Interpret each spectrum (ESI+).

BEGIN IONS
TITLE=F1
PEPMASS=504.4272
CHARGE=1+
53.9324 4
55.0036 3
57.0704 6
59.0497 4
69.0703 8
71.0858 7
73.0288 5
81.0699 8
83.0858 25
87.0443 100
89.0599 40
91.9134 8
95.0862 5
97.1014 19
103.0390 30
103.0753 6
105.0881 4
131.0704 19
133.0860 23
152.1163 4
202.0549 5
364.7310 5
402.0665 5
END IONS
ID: Candidate ion formulas, none certain: C28H58NO6+, score 0.54. Top candidate: [M+NH4]+ of C28H54O6. If C28H58NO6+: peaks explained: 103.0390 C4H7O3+, 97.1014 C7H13+, 87.0443 C4H7O2+, 83.0858 C6H11+. RT = 10.9 min

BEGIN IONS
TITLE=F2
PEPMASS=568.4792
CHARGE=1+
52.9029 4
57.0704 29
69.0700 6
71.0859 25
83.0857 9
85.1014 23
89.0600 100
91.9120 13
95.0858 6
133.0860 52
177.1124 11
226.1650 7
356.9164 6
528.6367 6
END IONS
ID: Fragments: 95.0858 C7H11+, 85.1014 C6H13+, 83.0857 C6H11+, 71.0859 C5H11+, 69.0700 C5H9+, 57.0704 C4H9+. Tentatively CCCCCCCCCCCCCCCCOCCOCCOCCOCCOCCOCCOCCO or a related isomer (C30H62O8, [M+NH4]+). Class: Organooxygen compounds. (p = 0.64). RT = 10.9 min.
Candidates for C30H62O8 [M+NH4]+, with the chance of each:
CCCCCCCCCCCCCCCCOCCOCCOCCOCCOCCOCCOCCO: 0.64
none of these: 0.36

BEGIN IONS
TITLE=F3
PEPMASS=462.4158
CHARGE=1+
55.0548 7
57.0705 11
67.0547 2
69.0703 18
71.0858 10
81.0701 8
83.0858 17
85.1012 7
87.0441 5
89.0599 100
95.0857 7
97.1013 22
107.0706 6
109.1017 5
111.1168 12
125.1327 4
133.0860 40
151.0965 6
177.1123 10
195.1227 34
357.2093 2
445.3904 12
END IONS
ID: Neutral losses: NH3 to 445.3904. Peaks explained: 195.1227 C8H19O5+, 97.1013 C7H13+. Tentatively 2-[2-[2-(2-octadec-9-enoxyethoxy)ethoxy]ethoxy]ethanol, CCCCCCCCC=CCCCCCCCCOCCOCCOCCOCCO or a related isomer (C26H52O5, [M+NH4]+). Class: Organooxygen compounds. (p = 0.62). RT = 11.0 min.
Candidates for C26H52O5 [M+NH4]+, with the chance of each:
2-[2-[2-(2-octadec-9-enoxyethoxy)ethoxy]ethoxy]ethanol, CCCCCCCCC=CCCCCCCCCOCCOCCOCCOCCO: 0.62
none of these: 0.38

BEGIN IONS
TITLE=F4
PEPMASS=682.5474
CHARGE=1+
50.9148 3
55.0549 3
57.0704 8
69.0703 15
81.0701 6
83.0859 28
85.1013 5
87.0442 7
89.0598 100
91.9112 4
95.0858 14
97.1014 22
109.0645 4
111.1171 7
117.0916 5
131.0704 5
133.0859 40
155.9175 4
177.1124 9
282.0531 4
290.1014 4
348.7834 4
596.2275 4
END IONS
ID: Fragment formulas: 97.1014 C7H13+, 95.0858 C7H11+, 83.0859 C6H11+, 69.0703 C5H9+. Tentatively CCCCCCCCC=CCCCCCCCCOCCOCCOCCOCCOCCOCCOCCOCCOCCO or a related isomer (C36H72O10, [M+NH4]+). Class: Organooxygen compounds. (p = 0.58). RT = 10.9 min.
Candidates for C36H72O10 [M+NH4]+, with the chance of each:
CCCCCCCCC=CCCCCCCCCOCCOCCOCCOCCOCCOCCOCCOCCOCCO: 0.58
none of these: 0.42

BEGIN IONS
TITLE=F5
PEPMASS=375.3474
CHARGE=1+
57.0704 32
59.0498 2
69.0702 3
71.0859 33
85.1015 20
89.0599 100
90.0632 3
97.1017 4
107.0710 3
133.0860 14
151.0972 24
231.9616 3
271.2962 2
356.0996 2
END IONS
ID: Fragment formulas: 151.0972 C6H15O4+, 71.0859 C5H11+, 57.0704 C4H9+. Tentatively 1-[2-[2-(2-butoxyethoxy)ethoxy]ethoxy]dodecane, CCCCCCCCCCCCOCCOCCOCCOCCCC or a related isomer (C22H46O4, [M+H]+). Class: Organooxygen compounds. (p = 0.61). RT = 11.0 min.
Candidates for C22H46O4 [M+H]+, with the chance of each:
1-[2-[2-(2-butoxyethoxy)ethoxy]ethoxy]dodecane, CCCCCCCCCCCCOCCOCCOCCOCCCC: 0.61
2-[2-(2-hexadecoxyethoxy)ethoxy]ethanol, CCCCCCCCCCCCCCCCOCCOCCOCCO: 0.09
none of these: 0.30

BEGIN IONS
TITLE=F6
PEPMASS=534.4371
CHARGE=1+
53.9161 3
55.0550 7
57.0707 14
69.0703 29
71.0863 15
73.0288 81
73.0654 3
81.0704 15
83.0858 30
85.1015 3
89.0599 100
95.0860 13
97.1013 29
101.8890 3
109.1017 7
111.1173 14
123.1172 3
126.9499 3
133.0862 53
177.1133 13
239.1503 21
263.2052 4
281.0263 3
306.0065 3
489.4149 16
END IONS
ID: Neutral losses: CH3NO to 489.4149. Main product ions: 489.4149 C28H57O6+, 239.1503 C10H23O6+, 97.1013 C7H13+, 83.0858 C6H11+, 73.0288 C3H5O2+, 69.0703 C5H9+. Tentative composition C29H60NO7+. (p = 0.71). RT = 11.0 min

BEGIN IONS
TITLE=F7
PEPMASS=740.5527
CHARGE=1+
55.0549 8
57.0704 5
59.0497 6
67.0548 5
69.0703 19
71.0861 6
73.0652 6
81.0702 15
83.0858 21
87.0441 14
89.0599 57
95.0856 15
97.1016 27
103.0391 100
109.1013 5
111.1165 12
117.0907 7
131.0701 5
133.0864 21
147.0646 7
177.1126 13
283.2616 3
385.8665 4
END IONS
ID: Assigned ions: 103.0391 C4H7O3+, 97.1016 C7H13+, 89.0599 C4H9O2+. Tentatively CCCCCCCCC=CCCCCCCCCOCCOCCOCCOCCOCCOCCOCCOCCOCCOCC(=O)O or a related isomer (C38H74O12, [M+NH4]+). (p = 0.52). RT = 10.9 min.
Candidates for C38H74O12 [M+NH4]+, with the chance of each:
CCCCCCCCC=CCCCCCCCCOCCOCCOCCOCCOCCOCCOCCOCCOCCOCC(=O)O: 0.32
none of these: 0.68

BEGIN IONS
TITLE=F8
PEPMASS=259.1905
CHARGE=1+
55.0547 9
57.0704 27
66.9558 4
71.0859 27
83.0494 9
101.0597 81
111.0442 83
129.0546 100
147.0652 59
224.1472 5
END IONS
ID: Fragments: 147.0652 C6H11O4+, 129.0546 C6H9O3+, 111.0442 C6H7O2+, 101.0597 C5H9O2+, 71.0859 C5H11+, 57.0704 C4H9+. [M+H]+ of C14H26O4; probably Mono(2-ethylhexyl) adipate, CCCCC(CC)COC(=O)CCCCC(=O)O or a near isomer. Class: Fatty Acyls. (p = 0.83). RT = 11.0 min.
Candidates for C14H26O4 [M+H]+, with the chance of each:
Mono(2-ethylhexyl) adipate, CCCCC(CC)COC(=O)CCCCC(=O)O: 0.20
Diisobutyl adipate, CC(C)COC(=O)CCCCC(=O)OCC(C)C: 0.04
none of these: 0.76

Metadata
Mass spectrometer: Q Exactive
Run type: blank
Dataset: ONR Primary - Rat - fecal
